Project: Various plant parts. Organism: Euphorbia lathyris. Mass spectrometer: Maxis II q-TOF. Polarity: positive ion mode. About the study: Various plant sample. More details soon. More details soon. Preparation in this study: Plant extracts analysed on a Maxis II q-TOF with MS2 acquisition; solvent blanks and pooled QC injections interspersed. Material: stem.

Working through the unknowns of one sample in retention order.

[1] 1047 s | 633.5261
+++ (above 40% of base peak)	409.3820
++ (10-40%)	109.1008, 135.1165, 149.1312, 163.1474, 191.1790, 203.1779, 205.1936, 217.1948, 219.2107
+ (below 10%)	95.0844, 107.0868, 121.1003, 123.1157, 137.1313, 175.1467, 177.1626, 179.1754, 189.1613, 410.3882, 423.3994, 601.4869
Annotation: By mass alone: 107.0868 C8H11+. Tentative formulas, best first: C43H69O3+ (score 0.28, explains 97%). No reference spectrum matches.

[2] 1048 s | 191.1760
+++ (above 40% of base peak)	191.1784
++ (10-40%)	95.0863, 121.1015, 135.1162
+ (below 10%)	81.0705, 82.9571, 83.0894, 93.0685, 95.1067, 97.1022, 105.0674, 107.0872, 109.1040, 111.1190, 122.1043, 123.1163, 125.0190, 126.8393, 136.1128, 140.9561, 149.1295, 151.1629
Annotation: Precursor loses C3H6 to 149.1295. By mass alone: 97.1022 C7H13+. No confident formula. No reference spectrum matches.

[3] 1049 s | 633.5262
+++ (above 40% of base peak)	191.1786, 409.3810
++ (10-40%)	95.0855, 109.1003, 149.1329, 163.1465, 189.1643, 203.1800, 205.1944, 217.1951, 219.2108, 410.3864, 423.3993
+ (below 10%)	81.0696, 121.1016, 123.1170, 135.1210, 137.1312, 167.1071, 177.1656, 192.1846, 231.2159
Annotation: By mass alone: 149.1329 C11H17+, 121.1016 C9H13+. Tentative formulas, best first: C43H69O3+ (score 0.28, explains 96%). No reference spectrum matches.

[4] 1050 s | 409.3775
+++ (above 40% of base peak)	149.1323 [C11H17+], 191.1793 [C14H23+], 409.3832 [C30H49+ precursor]
++ (10-40%)	95.0859 [C7H11+], 107.0853 [C8H11+], 109.1012 [C8H13+], 121.1012 [C9H13+], 123.1166 [C9H15+], 135.1166 [C10H15+], 137.1322 [C10H17+], 163.1478 [C12H19+], 177.1630 [C13H21+], 189.1631 [C14H21+], 192.1825, 203.1788 [C15H23+], 205.1945 [C15H25+], 217.1942 [C16H25+], 219.2101 [C16H27+]
+ (below 10%)	81.0710 [C6H9+], 147.1164 [C11H15+], 161.1319 [C12H17+], 231.2101 [C17H27+]
Annotation: Best ion formula, uncertain: C30H49+. This scan alone may not settle the call.

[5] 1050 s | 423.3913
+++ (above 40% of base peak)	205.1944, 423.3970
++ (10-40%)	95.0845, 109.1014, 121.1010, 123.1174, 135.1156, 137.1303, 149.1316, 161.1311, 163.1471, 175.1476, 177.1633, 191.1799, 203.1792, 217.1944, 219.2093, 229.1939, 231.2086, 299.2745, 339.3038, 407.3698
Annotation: By mass alone: 123.1174 C9H15+. Tentative formulas, best first: C26H51N2O2+ (score 0.11, explains 90%). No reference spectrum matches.

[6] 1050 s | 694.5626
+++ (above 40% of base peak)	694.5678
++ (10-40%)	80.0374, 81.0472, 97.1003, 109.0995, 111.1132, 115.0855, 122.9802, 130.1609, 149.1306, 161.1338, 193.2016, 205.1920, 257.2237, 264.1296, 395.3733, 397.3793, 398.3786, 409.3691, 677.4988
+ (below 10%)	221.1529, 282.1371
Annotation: By mass alone: 115.0855 C5H11N2O+, 97.1003 C7H13+. No confident formula. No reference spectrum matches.

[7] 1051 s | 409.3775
+++ (above 40% of base peak)	149.1320 [C11H17+], 191.1792 [C14H23+], 409.3829 [C30H49+ precursor]
++ (10-40%)	95.0856 [C7H11+], 109.1010 [C8H13+], 121.1007 [C9H13+], 123.1163 [C9H15+], 135.1165 [C10H15+], 137.1321 [C10H17+], 163.1476 [C12H19+], 189.1632 [C14H21+], 192.1819, 203.1787 [C15H23+], 205.1943 [C15H25+], 217.1943 [C16H25+], 219.2100 [C16H27+]
+ (below 10%)	81.0707 [C6H9+], 107.0858 [C8H11+], 147.1163 [C11H15+], 177.1628 [C13H21+], 220.2128, 231.2102 [C17H27+]
Annotation: Best ion formula, uncertain: C30H49+. This scan alone may not settle the call.

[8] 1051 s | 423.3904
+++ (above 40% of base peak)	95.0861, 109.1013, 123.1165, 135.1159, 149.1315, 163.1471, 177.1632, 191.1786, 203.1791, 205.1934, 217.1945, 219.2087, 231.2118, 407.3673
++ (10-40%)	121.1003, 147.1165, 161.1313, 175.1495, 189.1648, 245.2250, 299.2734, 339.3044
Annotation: By mass alone: 95.0861 C7H11+. No confident formula. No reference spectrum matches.

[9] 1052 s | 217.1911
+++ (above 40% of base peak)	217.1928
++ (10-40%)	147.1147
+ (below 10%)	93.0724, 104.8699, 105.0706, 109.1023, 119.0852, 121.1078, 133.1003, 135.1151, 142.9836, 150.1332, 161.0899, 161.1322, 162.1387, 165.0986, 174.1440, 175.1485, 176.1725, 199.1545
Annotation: No confident formula. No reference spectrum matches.

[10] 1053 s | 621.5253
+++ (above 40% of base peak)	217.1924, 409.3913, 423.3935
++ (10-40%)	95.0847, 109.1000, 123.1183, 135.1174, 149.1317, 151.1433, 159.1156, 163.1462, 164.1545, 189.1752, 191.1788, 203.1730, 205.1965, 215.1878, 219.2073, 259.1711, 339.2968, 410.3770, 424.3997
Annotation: By mass alone: 135.1174 C10H15+, 123.1183 C9H15+. No confident formula. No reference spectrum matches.

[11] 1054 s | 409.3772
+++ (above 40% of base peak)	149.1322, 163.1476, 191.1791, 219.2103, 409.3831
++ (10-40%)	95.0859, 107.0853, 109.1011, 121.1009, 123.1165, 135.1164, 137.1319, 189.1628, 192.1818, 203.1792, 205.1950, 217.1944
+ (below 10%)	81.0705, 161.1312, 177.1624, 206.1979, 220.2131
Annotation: By mass alone: 95.0859 C7H11+, 81.0705 C6H9+. Tentative formulas, best first: C25H49N2O2+ (score 0.16, explains 93%). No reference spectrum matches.

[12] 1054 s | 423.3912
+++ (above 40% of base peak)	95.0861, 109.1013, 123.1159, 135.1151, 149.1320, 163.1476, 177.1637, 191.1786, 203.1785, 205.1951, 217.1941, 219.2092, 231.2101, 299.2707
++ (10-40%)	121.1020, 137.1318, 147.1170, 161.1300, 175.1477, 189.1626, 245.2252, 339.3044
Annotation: By mass alone: 121.1020 C9H13+, 95.0861 C7H11+. Tentative formulas, best first: C26H51N2O2+ (score 0.11, explains 92%). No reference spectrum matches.

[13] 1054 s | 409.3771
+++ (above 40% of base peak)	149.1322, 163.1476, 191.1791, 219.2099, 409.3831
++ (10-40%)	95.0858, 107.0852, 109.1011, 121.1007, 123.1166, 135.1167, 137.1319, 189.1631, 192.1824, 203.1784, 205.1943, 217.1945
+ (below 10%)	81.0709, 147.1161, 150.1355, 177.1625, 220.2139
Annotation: By mass alone: 95.0858 C7H11+, 81.0709 C6H9+. Tentative formulas, best first: C25H49N2O2+ (score 0.18, explains 91%). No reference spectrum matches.

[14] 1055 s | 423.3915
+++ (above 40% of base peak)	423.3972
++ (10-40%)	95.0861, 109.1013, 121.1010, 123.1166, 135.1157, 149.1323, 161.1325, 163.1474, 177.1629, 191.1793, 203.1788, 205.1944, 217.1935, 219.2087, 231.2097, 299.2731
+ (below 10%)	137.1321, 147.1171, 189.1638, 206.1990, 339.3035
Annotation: By mass alone: 95.0861 C7H11+. Tentative formulas, best first: C26H51N2O2+ (score 0.10, explains 96%). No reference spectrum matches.

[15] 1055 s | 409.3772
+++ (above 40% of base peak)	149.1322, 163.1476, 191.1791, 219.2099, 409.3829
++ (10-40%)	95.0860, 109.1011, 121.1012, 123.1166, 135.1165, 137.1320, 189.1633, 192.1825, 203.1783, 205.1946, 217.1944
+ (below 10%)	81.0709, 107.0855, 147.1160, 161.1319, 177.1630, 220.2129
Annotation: By mass alone: 95.0860 C7H11+, 81.0709 C6H9+. Tentative formulas, best first: C25H49N2O2+ (score 0.20, explains 93%). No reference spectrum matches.

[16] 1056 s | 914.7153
+++ (above 40% of base peak)	734.6662, 735.6701
++ (10-40%)	716.6552, 736.6716, 896.7187 [C57H95NNaO5+ loss of H2O]
+ (below 10%)	717.6552, 897.7207
Annotation: Best ion formula, uncertain: C57H97NNaO6+. This ion alone may not settle the call.

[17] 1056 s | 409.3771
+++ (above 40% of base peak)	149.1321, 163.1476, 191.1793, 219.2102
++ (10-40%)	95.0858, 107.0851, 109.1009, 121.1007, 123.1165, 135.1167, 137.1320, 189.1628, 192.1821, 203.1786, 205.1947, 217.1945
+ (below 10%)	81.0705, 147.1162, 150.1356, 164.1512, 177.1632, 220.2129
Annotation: By mass alone: 95.0858 C7H11+, 81.0705 C6H9+. Tentative formulas, best first: C25H49N2O2+ (score 0.15, explains 90%). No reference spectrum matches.

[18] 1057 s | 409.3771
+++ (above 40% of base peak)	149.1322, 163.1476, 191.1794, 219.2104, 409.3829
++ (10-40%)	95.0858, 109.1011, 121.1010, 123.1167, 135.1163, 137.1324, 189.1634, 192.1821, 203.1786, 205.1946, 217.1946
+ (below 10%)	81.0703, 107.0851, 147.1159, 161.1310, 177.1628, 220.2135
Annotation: By mass alone: 81.0703 C6H9+. Tentative formulas, best first: C25H49N2O2+ (score 0.19, explains 93%). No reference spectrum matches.

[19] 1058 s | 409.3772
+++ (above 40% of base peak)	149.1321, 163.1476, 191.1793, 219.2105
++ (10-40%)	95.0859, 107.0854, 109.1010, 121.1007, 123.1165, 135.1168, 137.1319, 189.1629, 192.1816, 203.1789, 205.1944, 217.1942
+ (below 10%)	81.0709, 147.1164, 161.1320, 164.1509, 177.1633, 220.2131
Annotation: By mass alone: 95.0859 C7H11+, 81.0709 C6H9+. Tentative formulas, best first: C25H49N2O2+ (score 0.14, explains 93%). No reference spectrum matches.

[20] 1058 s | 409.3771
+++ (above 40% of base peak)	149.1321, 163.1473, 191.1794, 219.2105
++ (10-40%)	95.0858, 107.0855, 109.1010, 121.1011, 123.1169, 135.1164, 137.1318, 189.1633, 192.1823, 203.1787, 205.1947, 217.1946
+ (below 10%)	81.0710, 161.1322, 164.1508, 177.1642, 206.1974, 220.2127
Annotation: By mass alone: 95.0858 C7H11+, 81.0710 C6H9+. Tentative formulas, best first: C25H49N2O2+ (score 0.20, explains 93%). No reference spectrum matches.

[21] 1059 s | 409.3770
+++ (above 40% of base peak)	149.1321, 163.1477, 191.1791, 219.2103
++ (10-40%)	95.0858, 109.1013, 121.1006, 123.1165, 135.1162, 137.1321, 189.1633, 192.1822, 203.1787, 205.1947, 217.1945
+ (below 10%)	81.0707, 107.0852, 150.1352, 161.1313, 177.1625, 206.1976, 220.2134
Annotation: By mass alone: 81.0707 C6H9+. Tentative formulas, best first: C25H49N2O2+ (score 0.16, explains 90%). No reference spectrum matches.

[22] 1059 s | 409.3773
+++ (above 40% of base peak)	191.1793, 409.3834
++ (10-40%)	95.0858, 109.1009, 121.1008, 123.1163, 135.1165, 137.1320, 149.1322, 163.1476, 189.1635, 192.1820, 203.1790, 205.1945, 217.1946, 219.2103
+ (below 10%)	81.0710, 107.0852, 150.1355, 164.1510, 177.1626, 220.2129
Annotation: By mass alone: 81.0710 C6H9+. Tentative formulas, best first: C25H49N2O2+ (score 0.15, explains 90%). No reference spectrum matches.
